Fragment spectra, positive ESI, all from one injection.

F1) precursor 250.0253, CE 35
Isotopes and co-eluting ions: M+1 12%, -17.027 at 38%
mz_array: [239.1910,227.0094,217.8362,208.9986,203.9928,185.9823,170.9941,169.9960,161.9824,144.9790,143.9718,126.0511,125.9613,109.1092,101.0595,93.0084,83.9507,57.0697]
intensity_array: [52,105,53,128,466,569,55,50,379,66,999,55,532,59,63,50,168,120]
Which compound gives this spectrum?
Likely inorganic or metal-containing ion. Observed at 2.2 min.

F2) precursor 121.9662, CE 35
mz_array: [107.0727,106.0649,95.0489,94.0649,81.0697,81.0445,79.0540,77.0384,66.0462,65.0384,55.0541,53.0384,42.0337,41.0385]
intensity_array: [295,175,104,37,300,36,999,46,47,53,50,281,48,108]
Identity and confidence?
No annotation. The spectrum may be mixed. Observed at 2.3 min.

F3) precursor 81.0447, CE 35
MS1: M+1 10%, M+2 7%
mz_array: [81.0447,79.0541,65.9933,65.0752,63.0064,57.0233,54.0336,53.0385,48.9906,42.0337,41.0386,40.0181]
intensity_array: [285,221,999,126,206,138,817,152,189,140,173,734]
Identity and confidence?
Composition C4H5N2+; not identified further. Observed at 2.3 min.

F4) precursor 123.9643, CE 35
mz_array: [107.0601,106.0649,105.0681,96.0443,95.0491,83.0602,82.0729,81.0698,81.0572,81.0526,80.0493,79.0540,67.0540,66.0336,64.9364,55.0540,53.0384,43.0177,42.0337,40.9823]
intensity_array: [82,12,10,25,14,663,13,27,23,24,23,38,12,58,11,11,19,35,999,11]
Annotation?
No confident match or formula. The spectrum may be mixed. Observed at 2.2 min.

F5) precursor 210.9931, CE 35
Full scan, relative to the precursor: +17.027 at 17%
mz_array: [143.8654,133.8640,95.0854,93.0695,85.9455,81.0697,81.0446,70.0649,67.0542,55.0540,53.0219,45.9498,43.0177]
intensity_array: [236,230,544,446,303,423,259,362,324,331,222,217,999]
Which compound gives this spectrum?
Not annotated. Observed at 2.3 min.

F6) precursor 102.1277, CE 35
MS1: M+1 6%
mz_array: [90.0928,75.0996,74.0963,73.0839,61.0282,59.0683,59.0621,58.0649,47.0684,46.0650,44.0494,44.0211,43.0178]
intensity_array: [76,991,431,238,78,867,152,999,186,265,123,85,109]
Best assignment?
[M+H]+ of C6H15N, probably Triethylamine, CCN(CC)CC. Some main peaks are unassigned, so the spectrum may be mixed. Observed at 2.2 min.

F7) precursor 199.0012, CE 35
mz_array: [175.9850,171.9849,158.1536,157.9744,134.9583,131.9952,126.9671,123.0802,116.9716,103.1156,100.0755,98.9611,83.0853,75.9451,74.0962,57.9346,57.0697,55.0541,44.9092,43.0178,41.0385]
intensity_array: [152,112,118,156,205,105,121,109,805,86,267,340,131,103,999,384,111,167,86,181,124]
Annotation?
Likely nickel adduct ion: NiC6H9N2O2+. Observed at 2.2 min.

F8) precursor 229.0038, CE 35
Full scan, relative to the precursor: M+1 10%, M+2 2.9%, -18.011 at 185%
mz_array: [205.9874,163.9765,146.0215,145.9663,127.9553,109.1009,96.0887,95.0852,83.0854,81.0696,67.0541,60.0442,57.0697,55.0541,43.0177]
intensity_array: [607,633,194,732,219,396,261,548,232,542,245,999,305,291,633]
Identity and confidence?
No annotation. Observed at 2.3 min.

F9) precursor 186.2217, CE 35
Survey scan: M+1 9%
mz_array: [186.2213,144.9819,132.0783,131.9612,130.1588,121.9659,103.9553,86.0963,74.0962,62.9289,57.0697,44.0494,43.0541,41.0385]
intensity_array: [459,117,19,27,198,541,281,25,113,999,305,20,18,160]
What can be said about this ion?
Composition C12H28N+; not identified further. A better scan would help confirm this. Some main peaks are unassigned, so the spectrum may be mixed. Observed at 2.3 min.

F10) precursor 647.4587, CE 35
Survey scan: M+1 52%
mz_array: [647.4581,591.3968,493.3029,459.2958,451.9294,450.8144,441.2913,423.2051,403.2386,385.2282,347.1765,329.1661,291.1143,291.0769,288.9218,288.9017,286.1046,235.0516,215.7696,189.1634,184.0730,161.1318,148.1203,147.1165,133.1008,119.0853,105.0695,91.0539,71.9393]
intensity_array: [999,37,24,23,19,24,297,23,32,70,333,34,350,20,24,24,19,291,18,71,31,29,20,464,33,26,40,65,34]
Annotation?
[M+H]+ of C42H63O3P; a weak lead is Irgafos 168, CC(C)(C)c1ccc(OP(Oc2ccc(C(C)(C)C)cc2C(C)(C)C)Oc2ccc(C(C)(C)C)cc2C(C)(C)C)c(C(C)(C)C)c1 or something close to it. Observed at 2.2 min.
Possible structures for C42H63O3P [M+H]+ (probability): Irgafos 168, CC(C)(C)c1ccc(OP(Oc2ccc(C(C)(C)C)cc2C(C)(C)C)Oc2ccc(C(C)(C)C)cc2C(C)(C)C)c(C(C)(C)C)c1, p=42% | tris(3,5-ditert-butylphenyl) phosphite, CC(C)(C)c1cc(OP(Oc2cc(C(C)(C)C)cc(C(C)(C)C)c2)Oc2cc(C(C)(C)C)cc(C(C)(C)C)c2)cc(C(C)(C)C)c1, p=4% | not listed, p=54%

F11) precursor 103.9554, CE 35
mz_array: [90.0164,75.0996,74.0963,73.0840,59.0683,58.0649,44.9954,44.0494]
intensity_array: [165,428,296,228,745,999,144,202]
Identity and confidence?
Not annotated. Observed at 2.2 min.

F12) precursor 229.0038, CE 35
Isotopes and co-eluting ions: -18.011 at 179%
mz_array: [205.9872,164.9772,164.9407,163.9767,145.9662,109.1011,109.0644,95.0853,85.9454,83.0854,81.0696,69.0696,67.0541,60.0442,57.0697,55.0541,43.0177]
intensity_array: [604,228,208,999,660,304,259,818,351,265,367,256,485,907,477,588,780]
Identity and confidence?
No confident match or formula. Observed at 2.2 min.

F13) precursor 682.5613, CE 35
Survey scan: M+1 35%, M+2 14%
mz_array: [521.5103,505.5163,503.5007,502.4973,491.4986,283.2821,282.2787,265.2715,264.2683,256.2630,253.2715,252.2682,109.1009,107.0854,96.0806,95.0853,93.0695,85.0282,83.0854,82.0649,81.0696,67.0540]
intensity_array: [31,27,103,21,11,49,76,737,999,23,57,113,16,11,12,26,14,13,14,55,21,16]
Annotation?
Best ion formula, uncertain: C40H76NO7+. Another ion of the same compound would help confirm this. Observed at 2.2 min.

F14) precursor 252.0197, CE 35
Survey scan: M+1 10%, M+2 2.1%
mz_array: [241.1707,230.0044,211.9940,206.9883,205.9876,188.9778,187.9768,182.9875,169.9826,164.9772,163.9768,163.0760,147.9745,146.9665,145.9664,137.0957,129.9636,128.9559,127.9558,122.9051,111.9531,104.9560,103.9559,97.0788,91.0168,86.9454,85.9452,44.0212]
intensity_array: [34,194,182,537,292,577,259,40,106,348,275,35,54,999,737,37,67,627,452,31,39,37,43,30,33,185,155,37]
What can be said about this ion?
Likely inorganic or metal-containing ion. Observed at 2.2 min.

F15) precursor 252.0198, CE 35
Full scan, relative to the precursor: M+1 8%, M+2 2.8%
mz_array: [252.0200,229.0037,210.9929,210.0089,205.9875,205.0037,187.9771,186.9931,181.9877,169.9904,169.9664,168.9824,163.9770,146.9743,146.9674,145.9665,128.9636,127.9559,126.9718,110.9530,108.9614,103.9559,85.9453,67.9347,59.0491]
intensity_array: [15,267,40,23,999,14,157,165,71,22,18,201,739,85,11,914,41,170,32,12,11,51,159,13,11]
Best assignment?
Likely inorganic or metal-containing ion. Observed at 2.2 min.

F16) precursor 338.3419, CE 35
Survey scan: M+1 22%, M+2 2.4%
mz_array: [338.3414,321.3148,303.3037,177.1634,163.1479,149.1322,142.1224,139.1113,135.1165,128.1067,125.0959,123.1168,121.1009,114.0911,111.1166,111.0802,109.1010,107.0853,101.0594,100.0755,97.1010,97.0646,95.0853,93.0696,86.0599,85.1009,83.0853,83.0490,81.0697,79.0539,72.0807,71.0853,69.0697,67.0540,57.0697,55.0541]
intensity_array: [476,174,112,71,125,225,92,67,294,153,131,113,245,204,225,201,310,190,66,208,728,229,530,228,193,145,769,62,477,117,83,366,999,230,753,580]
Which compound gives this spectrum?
Ion C22H44NO+, likely [M+H]+ of C22H43NO; structure open. Class: Fatty Acyls. Observed at 2.2 min.

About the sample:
Species: Homo sapiens
Instrument: Thermo Orbitrap Fusion Lumos Tribrid
Run details: method: HILIC positive mode; health: leukemia, short-term responder to CD19 CAR T therapy; treatment: rapamycin (mTOR inhibitor); material: CAR-T cells
Dataset: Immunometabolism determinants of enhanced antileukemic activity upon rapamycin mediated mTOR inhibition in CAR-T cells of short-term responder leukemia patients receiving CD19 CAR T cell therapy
